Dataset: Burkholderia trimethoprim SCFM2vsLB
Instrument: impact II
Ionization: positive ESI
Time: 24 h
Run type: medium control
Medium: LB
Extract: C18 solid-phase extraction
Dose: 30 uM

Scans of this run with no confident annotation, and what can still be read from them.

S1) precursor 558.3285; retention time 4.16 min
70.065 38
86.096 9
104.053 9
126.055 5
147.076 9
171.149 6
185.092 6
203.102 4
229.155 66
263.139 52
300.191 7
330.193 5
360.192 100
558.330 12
[M+H]+ of C29H43N5O6; a weak lead is CC(C)C(N)C(=O)NC(C(=O)N1CCCC1C(=O)N1CCCC1C(=O)NC(Cc1ccccc1)C(=O)O)C(C)C or something close to it. Class: Polypeptides. Estimated probability 0.58.
Chance of each structure for C29H43N5O6 [M+H]+: CC(C)C(N)C(=O)NC(C(=O)N1CCCC1C(=O)N1CCCC1C(=O)NC(Cc1ccccc1)C(=O)O)C(C)C 58%; not listed 42%

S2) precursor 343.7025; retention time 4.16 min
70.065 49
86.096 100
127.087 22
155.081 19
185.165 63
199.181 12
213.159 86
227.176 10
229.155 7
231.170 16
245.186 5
Small ions: 127.087 C6H11N2O+, 86.096 C5H12N+, 70.065 C4H8N+. No formula scored well. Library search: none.

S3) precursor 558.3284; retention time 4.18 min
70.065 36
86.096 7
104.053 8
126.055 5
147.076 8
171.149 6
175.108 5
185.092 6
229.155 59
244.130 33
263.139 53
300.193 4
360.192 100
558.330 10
[M+H]+ of C29H43N5O6; a weak lead is CC(C)C(N)C(=O)NC(C(=O)N1CCCC1C(=O)N1CCCC1C(=O)NC(Cc1ccccc1)C(=O)O)C(C)C or something close to it. Class: Polypeptides. Estimated probability 0.58.
Chance of each structure for C29H43N5O6 [M+H]+: CC(C)C(N)C(=O)NC(C(=O)N1CCCC1C(=O)N1CCCC1C(=O)NC(Cc1ccccc1)C(=O)O)C(C)C 58%; not listed 42%

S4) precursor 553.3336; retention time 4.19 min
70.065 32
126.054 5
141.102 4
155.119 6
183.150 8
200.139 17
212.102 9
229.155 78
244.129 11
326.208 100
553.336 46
Ion C26H45N6O7+, likely [M+H]+ of C26H44N6O7; structure open. Class: Polypeptides. A better scan would help confirm this. Estimated probability 0.92.

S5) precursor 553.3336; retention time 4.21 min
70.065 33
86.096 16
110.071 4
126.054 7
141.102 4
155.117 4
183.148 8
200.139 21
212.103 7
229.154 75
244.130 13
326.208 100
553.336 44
Ion C26H45N6O7+, likely [M+H]+ of C26H44N6O7; structure open. Class: Polypeptides. A better scan would help confirm this. Estimated probability 0.92.

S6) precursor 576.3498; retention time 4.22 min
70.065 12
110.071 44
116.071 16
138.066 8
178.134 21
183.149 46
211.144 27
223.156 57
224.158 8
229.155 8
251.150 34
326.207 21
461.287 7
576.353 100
Small ions: 116.071 C5H10NO2+, 70.065 C4H8N+. No formula scored well. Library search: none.

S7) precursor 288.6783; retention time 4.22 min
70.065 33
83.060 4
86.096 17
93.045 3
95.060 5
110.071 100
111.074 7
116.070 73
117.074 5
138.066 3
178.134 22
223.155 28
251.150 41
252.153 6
Small ions: 86.096 C5H12N+, 70.065 C4H8N+. No formula scored well. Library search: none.

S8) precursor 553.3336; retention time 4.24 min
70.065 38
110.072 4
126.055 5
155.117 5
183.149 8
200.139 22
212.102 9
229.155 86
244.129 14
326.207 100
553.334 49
Ion C26H45N6O7+, likely [M+H]+ of C26H44N6O7; structure open. Class: Polypeptides. A better scan would help confirm this. Estimated probability 0.92.
